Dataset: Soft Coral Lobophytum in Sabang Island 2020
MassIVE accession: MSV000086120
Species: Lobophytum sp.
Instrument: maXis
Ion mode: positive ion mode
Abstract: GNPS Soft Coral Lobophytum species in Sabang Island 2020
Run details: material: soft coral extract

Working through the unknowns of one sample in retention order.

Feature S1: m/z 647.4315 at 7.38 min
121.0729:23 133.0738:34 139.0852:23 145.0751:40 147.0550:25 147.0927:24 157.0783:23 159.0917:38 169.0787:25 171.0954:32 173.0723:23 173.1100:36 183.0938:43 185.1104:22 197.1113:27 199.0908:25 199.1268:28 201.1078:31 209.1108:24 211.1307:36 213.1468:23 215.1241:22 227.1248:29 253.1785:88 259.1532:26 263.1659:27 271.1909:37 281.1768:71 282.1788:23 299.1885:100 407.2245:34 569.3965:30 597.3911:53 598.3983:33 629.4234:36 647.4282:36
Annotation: Fragments with one fitting formula: 159.0917 C10H11N2+, 147.0550 C8H7N2O+.

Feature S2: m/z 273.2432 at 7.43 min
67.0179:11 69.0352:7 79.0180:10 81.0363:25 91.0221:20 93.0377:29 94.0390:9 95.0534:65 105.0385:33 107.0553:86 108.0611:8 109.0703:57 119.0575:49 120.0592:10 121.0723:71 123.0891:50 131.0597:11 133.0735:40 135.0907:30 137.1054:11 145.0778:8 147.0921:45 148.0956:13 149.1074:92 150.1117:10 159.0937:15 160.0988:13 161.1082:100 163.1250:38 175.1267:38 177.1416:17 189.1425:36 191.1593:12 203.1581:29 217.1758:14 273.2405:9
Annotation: Fragments with one fitting formula: 67.0179 C4H3O+.

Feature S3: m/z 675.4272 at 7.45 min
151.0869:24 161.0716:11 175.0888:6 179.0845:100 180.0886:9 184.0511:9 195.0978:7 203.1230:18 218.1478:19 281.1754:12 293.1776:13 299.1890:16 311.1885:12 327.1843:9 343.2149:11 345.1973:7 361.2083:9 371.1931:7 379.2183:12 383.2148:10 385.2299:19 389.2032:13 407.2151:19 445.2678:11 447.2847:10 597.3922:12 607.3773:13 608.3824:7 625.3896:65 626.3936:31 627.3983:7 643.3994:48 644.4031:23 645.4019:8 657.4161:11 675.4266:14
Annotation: Losses from the precursor: H2O to 657.4161, CH4O to 643.3994. Fragments with one fitting formula: 151.0869 C8H11N2O+.

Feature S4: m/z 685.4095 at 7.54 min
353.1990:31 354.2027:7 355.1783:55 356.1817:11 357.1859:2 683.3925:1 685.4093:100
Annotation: Composition C41H58NaO7+; not identified further. This ion alone may not settle the call.

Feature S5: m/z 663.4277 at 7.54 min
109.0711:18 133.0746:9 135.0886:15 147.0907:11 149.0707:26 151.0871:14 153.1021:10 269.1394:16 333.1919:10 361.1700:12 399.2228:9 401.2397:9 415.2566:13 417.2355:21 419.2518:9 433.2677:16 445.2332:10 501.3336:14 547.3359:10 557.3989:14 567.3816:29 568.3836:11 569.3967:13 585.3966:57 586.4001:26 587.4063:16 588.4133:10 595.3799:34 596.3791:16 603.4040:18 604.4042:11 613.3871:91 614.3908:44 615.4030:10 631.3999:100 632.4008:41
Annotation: C41H59O7+; most likely C41H58O7 as [M+H]+. No structure assigned.

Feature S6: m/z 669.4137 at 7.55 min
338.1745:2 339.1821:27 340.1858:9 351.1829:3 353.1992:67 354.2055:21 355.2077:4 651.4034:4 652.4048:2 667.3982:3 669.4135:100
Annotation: No annotation.

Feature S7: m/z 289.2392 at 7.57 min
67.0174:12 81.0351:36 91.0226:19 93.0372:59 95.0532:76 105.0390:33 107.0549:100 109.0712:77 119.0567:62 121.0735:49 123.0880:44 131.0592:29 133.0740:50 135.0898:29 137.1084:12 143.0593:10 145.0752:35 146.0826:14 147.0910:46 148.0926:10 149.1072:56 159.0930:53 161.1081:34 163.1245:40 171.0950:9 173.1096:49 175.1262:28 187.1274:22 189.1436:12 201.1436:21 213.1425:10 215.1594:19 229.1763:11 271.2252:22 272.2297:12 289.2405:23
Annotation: Fragments with one fitting formula: 149.1072 C9H13N2+, 67.0174 C4H3O+.

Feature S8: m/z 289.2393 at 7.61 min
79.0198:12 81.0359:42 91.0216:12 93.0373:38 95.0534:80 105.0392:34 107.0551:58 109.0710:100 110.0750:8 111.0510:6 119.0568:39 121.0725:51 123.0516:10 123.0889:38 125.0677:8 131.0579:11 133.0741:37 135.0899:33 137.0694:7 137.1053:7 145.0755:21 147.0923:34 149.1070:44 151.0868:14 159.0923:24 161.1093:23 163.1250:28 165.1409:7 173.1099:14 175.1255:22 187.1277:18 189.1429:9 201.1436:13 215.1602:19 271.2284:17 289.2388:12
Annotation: Losses from the precursor: H2O to 271.2284. Fragments with one fitting formula: 149.1070 C9H13N2+.
